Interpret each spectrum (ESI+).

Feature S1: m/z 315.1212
301.114 / 50
295.207 / 69
289.208 / 59
273.073 / 53
272.168 / 53
271.206 / 87
259.215 / 53
241.202 / 52
239.182 / 50
239.147 / 80
229.159 / 48
226.068 / 61
215.150 / 47
213.129 / 69 "C15H17O+"
211.141 / 56
211.076 / 68 "C14H11O2+"
201.090 / 71 "C13H13O2+"
195.069 / 45
189.129 / 78
181.980 / 60
172.117 / 62
171.111 / 65
163.107 / 119
160.116 / 48
157.099 / 64
155.083 / 69
149.059 / 999 "C9H9O2+ (piece *CCOC(=O)c1ccccc1)"
146.104 / 66
143.089 / 48
123.113 / 68
121.100 / 106 "C9H13+"
121.059 / 56
120.100 / 49
105.033 / 499 "C7H5O+ benzoyl"
103.057 / 76
95.086 / 96 "C7H11+"
Result: [M+H]+ of C18H18O5, probably Diethylene glycol dibenzoate, O=C(OCCOCCOC(=O)c1ccccc1)c1ccccc1. Elutes at 5.6 min.
Possible structures for C18H18O5 [M+H]+ (probability): Diethylene glycol dibenzoate, O=C(OCCOCCOC(=O)c1ccccc1)c1ccccc1, p=0.80 | other, p=0.20

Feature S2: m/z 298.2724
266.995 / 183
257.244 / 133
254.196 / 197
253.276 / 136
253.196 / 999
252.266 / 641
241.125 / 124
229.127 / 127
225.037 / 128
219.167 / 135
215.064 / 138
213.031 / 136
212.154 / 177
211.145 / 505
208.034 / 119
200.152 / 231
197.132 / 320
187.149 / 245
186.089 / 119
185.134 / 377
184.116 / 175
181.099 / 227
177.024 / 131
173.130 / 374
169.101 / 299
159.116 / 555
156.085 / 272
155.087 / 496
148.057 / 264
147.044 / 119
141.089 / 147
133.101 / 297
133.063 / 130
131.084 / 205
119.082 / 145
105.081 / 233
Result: Best ion formula, uncertain: C18H36NO2+. Much of the strong signal is not assigned to this ion. Elutes at 5.7 min.

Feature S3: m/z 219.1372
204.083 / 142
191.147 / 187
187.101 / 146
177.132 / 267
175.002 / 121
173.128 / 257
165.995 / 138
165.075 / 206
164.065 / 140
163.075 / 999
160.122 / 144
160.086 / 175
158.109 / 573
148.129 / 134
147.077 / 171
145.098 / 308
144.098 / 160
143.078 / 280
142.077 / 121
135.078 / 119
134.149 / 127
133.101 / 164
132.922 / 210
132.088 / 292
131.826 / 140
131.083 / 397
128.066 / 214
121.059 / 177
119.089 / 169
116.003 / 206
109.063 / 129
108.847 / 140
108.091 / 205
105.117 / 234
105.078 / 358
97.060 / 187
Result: Precursor loses C4H8 to 163.075. Low-mass fragments fit 133.101 C10H13+. No confident formula. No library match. Elutes at 5.9 min.

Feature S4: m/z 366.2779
366.280 / 187 "C25H36NO+ precursor"
364.285 / 52
364.200 / 40
364.169 / 81
341.226 / 46
339.175 / 36
327.188 / 50
325.185 / 44
307.216 / 59
286.050 / 58
285.188 / 103
284.199 / 999 "C19H26NO+ (C6H10 lost)"
283.196 / 306
272.210 / 37
269.217 / 42
268.159 / 47
266.167 / 43
253.192 / 48
241.188 / 39
233.076 / 37
229.135 / 69
228.131 / 126
223.152 / 45
221.104 / 54
220.134 / 44
189.124 / 48
187.150 / 48
182.099 / 35
157.104 / 70
143.081 / 60
141.088 / 75
135.114 / 54
133.102 / 45 "C10H13+"
121.095 / 56
109.098 / 48
95.088 / 72
Result: Best ion formula, uncertain: C25H36NO+. Elutes at 5.7 min.

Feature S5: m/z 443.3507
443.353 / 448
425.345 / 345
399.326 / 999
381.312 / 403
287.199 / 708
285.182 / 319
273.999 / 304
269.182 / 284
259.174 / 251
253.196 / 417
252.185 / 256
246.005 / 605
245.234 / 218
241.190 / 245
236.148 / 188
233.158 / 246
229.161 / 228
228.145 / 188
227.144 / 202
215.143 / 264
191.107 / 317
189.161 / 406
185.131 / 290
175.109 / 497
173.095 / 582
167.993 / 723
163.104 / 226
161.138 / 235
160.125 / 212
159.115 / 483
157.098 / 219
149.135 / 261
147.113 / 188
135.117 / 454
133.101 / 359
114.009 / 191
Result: Composition C29H47O3+; not identified further. Much of the strong signal is not assigned to this ion. Elutes at 5.7 min.

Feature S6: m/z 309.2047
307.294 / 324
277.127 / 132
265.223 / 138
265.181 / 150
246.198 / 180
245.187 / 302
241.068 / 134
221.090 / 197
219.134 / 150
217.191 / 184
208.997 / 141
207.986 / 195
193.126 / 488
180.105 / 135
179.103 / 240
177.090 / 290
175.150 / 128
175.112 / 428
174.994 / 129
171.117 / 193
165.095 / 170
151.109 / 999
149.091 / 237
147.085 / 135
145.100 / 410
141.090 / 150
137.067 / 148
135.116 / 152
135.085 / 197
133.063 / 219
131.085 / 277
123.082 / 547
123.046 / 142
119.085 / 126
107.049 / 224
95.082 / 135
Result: Low-mass fragments fit 131.085 C10H11+, 119.085 C9H11+. No confident formula. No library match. Elutes at 5.5 min.

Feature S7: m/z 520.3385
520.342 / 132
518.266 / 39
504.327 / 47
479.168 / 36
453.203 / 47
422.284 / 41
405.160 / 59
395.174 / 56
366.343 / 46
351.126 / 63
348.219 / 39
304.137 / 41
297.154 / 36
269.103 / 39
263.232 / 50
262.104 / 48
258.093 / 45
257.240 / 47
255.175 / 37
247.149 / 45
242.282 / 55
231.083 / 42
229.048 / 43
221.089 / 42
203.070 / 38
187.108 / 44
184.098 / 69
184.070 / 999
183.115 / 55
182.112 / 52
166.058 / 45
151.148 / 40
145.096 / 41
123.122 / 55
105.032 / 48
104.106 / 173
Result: Composition C26H51NO7P+; not identified further. Elutes at 5.9 min.

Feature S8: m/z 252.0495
252.050 / 147 "C12H14NOS2+ precursor"
220.146 / 43
215.087 / 162
214.896 / 70
213.173 / 41
210.140 / 66
209.158 / 23
209.129 / 41
205.096 / 50
204.090 / 46
200.152 / 32
169.993 / 136
169.843 / 19
169.001 / 49
168.979 / 39
168.034 / 45
167.993 / 999 "C7H6NS2+ (C5H8O lost)"
167.081 / 41
166.982 / 79
148.097 / 54
146.905 / 35
138.066 / 59
136.022 / 40 "C7H6NS+"
135.043 / 57
124.020 / 86 "C6H6NS+"
112.037 / 41
97.996 / 84
Result: Best ion formula, uncertain: C12H14NOS2+. A better scan would help confirm this. Elutes at 5.5 min.

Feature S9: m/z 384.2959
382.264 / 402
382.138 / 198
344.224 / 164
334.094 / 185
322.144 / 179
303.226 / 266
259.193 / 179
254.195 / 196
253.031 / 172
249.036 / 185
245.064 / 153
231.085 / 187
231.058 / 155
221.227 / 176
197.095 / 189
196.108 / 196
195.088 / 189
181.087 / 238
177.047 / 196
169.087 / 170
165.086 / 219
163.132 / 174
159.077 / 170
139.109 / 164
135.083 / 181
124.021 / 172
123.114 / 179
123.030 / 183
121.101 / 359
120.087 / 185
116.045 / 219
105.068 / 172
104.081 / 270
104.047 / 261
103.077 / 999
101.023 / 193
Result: Low-mass fragments fit 163.132 C8H19O3+, 121.101 C9H13+. No confident formula. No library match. Elutes at 5.7 min.

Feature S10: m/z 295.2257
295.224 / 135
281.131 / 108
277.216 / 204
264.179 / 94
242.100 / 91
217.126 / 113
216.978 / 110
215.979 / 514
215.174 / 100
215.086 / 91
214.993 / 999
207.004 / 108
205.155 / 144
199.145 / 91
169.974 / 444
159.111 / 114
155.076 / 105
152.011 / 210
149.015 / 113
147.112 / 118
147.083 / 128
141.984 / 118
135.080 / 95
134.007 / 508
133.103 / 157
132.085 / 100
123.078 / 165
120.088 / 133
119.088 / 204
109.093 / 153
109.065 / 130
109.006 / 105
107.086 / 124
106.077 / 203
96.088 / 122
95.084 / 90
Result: Best ion formula, uncertain: C18H31O3+. Much of the strong signal is not assigned to this ion. Elutes at 5.5 min.

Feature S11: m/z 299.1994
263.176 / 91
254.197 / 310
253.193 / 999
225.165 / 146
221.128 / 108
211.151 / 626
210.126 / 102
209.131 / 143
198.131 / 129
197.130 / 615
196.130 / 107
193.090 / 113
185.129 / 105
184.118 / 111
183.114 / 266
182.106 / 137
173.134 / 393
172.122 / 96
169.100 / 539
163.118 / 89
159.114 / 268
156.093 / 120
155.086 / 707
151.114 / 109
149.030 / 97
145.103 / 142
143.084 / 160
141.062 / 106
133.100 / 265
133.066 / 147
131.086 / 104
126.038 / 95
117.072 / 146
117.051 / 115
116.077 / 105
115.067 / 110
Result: Likely formula C20H26O2 ([M+H]+, ion C20H27O2+). Elutes at 5.7 min.

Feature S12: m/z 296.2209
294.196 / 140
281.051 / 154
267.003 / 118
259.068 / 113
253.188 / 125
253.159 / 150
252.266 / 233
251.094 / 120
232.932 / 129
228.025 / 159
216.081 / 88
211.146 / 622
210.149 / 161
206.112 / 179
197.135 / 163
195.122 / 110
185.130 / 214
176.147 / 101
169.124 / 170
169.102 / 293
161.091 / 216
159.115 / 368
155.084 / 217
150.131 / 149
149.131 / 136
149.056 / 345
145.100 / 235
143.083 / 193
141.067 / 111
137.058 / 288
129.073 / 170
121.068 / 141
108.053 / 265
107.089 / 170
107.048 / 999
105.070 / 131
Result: Best ion formula, uncertain: C17H30NO3+. Much of the strong signal is not assigned to this ion. Elutes at 5.7 min.

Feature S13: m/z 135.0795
135.077 / 307
129.097 / 67
121.056 / 114
120.063 / 246
116.056 / 80
115.050 / 157
109.057 / 53
108.050 / 182
107.050 / 999 "C7H7O+ (C2H4 lost)"
95.049 / 131 "C6H7O+ (C3H4 lost)"
Result: Best ion formula, uncertain: C9H11O+. Elutes at 5.8 min.
Possible structures for C9H10O [M+H]+ (probability): Chavicol, C=CCc1ccc(O)cc1, p=0.07 | 2-ethyl-5-methyl-7-oxabicyclo[4.1.0]hepta-1,3,5-triene, CCc1ccc(C)c2c1O2, p=0.04 | other, p=0.89

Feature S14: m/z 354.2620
352.166 / 68
327.036 / 78
324.671 / 82
317.215 / 66
297.086 / 100
288.217 / 68 "C15H30NO4+ (C5H6 lost)"
274.224 / 121
273.221 / 999 "C19H29O+ (CH7NO3 lost)"
271.203 / 142 "C19H27O+ (CH9NO3 lost)"
262.000 / 139
261.975 / 67
257.220 / 65
255.203 / 247
249.125 / 68
246.201 / 75
243.209 / 94 "C18H27+"
207.986 / 79
200.992 / 80
199.146 / 68
193.129 / 73
185.131 / 65 "C14H17+"
181.012 / 72
177.157 / 79
175.076 / 79 "C11H11O2+"
173.133 / 66 "C13H17+"
172.794 / 65
167.999 / 68
167.978 / 102
167.138 / 68
159.009 / 70
149.131 / 127
147.115 / 236 "C11H15+"
145.101 / 71 "C11H13+"
144.090 / 90
139.111 / 70 "C9H15O+"
105.065 / 115
Result: Best ion formula, uncertain: C20H36NO4+. Elutes at 5.5 min.

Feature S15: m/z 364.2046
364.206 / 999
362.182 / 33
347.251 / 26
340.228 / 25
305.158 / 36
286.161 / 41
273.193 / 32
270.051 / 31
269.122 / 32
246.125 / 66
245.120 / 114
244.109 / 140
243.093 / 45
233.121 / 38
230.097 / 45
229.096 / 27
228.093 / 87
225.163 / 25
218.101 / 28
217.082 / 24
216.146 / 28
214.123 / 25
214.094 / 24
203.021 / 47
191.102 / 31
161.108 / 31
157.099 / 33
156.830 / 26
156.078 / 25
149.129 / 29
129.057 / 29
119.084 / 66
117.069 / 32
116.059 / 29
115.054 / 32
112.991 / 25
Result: Best ion formula, uncertain: C27H26N+. A better scan would help confirm this. Elutes at 5.8 min.

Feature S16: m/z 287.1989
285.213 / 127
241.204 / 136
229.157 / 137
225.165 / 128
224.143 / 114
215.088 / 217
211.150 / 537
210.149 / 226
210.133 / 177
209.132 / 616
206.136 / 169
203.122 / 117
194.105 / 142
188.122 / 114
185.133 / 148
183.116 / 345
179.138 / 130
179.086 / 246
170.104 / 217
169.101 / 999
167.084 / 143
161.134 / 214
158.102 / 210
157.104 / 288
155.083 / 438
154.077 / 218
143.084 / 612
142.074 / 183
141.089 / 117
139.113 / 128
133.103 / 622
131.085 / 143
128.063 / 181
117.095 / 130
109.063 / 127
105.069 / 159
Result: Best ion formula, uncertain: C19H27O2+. Much of the strong signal is not assigned to this ion. Elutes at 5.9 min.

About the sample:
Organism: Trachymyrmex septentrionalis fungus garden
Mass spectrometer: maXis
Sample metadata: material: fungus garden; latitude and longitude as deposited: 32.88 N, 81.95 W; method: reverse phase C18, ESI positive, maXis Q-TOF; extract: dichloromethane-methanol 2:1
Project: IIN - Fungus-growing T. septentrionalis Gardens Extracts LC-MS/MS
Tags: Trachymyrmex septentrionalis, Fungus-growing ants
